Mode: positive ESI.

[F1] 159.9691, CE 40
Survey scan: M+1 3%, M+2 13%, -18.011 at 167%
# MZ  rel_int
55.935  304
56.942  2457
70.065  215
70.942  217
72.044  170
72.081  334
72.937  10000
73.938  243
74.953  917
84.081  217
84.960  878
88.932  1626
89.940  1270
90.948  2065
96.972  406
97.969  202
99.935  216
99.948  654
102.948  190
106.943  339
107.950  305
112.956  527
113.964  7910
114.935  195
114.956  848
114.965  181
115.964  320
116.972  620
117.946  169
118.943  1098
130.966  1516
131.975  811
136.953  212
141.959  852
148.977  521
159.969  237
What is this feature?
Reads as inorganic or metal-containing ion. Eluted at 123 s.

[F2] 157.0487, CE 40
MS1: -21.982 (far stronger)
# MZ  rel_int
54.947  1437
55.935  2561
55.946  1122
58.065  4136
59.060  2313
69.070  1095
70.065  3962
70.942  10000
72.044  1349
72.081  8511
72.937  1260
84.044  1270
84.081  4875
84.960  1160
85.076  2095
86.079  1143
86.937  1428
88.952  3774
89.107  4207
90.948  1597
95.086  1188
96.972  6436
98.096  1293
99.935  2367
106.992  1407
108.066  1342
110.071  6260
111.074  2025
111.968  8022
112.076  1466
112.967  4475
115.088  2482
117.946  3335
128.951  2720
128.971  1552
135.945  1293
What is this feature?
Small ions: 84.044 C4H6NO+, 69.070 C5H9+. No formula scored well. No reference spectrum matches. Eluted at 125 s.

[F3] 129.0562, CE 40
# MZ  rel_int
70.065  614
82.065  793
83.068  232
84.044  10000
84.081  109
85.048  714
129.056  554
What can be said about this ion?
No formula scored well. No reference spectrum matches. The spectrum may be mixed. Eluted at 125 s.

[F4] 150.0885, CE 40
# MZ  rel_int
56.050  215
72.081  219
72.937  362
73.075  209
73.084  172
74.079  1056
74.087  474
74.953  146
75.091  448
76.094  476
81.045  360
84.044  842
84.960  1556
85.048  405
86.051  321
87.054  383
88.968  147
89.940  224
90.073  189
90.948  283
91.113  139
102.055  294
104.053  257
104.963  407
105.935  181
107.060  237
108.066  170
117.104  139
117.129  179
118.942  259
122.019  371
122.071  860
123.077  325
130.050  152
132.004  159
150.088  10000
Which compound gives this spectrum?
Small ions: 122.071 C6H8N3+, 107.060 C6H7N2+, 102.055 C4H8NO2+, 84.044 C4H6NO+, 81.045 C4H5N2+, 72.081 C4H10N+, 56.050 C3H6N+. Commonly read as 84.044 (glutamate or glutamine fragment), though other structures fit. No formula scored well. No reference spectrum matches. The spectrum may be mixed. Eluted at 125 s.

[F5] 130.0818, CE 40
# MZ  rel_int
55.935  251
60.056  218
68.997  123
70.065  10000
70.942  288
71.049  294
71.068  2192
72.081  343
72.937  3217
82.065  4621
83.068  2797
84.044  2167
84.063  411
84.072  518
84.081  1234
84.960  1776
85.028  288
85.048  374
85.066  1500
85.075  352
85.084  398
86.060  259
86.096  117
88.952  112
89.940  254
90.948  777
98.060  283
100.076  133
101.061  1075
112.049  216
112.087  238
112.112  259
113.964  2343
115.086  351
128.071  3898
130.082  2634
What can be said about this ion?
No formula scored well. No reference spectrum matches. The spectrum may be mixed. Eluted at 122 s.

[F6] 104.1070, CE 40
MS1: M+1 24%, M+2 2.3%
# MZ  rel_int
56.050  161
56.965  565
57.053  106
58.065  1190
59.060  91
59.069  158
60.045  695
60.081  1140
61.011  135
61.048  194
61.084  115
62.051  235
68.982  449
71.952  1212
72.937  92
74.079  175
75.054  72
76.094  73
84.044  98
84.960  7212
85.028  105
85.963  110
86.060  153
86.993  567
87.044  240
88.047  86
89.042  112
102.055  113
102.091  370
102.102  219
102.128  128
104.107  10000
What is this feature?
Losses from the precursor: C2H6O to 58.065. Small ions: 102.091 C5H12NO+, 60.081 C3H10N+, 60.045 C2H6NO+, 58.065 C3H8N+. No formula scored well. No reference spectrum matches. Eluted at 123 s.

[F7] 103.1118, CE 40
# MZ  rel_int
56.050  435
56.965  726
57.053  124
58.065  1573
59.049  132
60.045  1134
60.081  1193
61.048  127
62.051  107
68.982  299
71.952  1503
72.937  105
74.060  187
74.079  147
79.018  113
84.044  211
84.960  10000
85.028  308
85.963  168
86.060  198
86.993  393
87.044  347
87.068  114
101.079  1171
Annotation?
Ion C6H15O+, likely [M+H]+ of C6H14O; structure open. Some main peaks are unassigned, so the spectrum may be mixed. The spectrum may be mixed. Eluted at 124 s.

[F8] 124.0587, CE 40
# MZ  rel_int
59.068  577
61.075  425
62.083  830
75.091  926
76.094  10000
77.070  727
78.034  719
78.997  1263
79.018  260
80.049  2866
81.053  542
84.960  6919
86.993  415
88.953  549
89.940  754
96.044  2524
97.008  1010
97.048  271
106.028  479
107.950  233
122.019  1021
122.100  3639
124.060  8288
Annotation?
No formula scored well. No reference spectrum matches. The spectrum may be mixed. Eluted at 123 s.

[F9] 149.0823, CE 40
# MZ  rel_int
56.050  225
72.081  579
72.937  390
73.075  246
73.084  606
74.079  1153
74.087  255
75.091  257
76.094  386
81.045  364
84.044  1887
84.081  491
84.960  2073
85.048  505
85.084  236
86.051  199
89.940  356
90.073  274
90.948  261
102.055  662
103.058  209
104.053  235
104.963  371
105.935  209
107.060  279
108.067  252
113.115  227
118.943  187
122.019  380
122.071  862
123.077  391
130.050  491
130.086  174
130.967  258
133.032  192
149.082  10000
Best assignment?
Losses from the precursor: HCN to 122.071. Small ions: 122.071 C6H8N3+, 107.060 C6H7N2+, 84.081 C5H10N+, 84.044 C4H6NO+, 81.045 C4H5N2+, 72.081 C4H10N+, 56.050 C3H6N+. Commonly read as 84.081 (lysine or pipecolate immonium), 84.044 (glutamate or glutamine fragment), though other structures fit. No formula scored well. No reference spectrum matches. The spectrum may be mixed. Eluted at 125 s.

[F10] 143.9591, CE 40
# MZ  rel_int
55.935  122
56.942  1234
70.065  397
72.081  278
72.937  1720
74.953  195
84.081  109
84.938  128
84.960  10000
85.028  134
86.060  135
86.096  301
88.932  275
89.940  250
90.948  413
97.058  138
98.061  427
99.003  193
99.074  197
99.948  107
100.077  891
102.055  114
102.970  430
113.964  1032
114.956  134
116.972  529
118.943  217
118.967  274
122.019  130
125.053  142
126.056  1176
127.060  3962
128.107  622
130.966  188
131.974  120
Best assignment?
Reads as inorganic or metal-containing ion. The spectrum may be mixed. Eluted at 121 s.

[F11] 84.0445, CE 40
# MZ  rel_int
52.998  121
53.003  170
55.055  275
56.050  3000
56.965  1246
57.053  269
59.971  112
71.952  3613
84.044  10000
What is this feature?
Losses from the precursor: CO to 56.050. Small ions: 56.050 C3H6N+. No formula scored well. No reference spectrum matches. The spectrum may be mixed. Eluted at 126 s.

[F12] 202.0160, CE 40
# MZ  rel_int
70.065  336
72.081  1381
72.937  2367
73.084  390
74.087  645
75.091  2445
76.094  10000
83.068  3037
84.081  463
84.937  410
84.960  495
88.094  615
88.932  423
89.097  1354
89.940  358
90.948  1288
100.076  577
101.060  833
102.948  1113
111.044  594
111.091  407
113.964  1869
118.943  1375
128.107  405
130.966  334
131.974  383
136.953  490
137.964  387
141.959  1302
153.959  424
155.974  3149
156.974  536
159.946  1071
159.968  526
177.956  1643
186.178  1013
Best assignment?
Losses from the precursor: C2H6O to 155.974. Small ions: 111.044 C6H7O2+. No formula scored well. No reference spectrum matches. The spectrum may be mixed. Eluted at 122 s.

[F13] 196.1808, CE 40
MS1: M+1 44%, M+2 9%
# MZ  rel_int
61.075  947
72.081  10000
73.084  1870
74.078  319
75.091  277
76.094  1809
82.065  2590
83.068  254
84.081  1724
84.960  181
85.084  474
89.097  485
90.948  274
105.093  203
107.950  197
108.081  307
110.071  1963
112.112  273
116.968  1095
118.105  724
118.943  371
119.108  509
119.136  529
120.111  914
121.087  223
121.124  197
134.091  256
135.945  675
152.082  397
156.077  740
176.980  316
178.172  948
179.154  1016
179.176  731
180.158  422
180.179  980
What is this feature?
Losses from the precursor: NH3 to 179.154. Small ions: 110.071 C5H8N3+, 84.081 C5H10N+, 82.065 C5H8N+, 72.081 C4H10N+. Commonly read as 110.071 (histidine immonium), 84.081 (lysine or pipecolate immonium), though other structures fit. No formula scored well. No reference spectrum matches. Eluted at 122 s.

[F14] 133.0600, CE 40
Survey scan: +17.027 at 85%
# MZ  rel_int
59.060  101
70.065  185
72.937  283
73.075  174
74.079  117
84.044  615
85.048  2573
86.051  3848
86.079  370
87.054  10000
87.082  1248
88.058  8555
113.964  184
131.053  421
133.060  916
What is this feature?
Losses from the precursor: CH2O2 to 87.054. Small ions: 84.044 C4H6NO+. No formula scored well. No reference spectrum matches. Eluted at 125 s.

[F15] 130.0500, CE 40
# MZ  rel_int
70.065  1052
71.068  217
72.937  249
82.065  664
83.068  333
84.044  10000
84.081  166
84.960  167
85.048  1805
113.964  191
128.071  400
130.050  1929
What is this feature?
Losses from the precursor: CH2O2 to 84.044. Small ions: 84.044 C4H6NO+, 82.065 C5H8N+, 70.065 C4H8N+. Commonly read as 84.044 (glutamate or glutamine fragment), though other structures fit. No formula scored well. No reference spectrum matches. The spectrum may be mixed. Eluted at 124 s.

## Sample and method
Sample origin: Caenorhabditis elegans
Method: positive mode
Treatment: heat shock
Extract: Unfractionated
Project: Heatshock response of C. elegans using IROA (II)
